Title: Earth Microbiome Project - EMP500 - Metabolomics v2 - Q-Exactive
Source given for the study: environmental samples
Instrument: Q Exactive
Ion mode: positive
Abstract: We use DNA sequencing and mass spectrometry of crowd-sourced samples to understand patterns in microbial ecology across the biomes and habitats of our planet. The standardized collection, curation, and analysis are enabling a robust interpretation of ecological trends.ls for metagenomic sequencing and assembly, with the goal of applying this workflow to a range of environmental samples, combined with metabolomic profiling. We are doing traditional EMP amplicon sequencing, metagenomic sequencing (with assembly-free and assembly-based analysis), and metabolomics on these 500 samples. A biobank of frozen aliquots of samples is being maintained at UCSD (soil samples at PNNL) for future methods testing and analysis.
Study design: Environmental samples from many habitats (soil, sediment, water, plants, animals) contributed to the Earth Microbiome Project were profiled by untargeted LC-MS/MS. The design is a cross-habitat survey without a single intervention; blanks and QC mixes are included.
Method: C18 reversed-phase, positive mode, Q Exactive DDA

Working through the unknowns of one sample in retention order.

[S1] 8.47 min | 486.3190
114.999  44 C2H4NaO4+, 132.950  42, 267.875  46, 410.302  455 C25H41NNaO2+ (C2H4O3 lost), 436.282  89, 442.330  216 C26H45NNaO3+ (CO2 lost), 454.293  1000 C26H41NNaO4+ (CH4O lost), 486.317  280 C27H45NNaO5+ precursor
Call: Ion formula probably C27H45NNaO5+.

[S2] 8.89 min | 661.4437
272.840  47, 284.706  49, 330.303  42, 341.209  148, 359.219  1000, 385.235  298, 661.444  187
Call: Tentative formulas, best first: C35H66O9P+, score 0.48. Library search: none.

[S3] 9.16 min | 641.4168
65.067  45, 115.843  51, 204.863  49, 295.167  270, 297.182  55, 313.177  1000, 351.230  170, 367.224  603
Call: Tentative formulas, best first: C35H62O8P+, score 0.46. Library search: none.

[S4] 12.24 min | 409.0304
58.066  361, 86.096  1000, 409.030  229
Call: Fragments with one fitting formula: 86.096 C5H12N+, 58.066 C3H8N+. No confident formula. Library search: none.
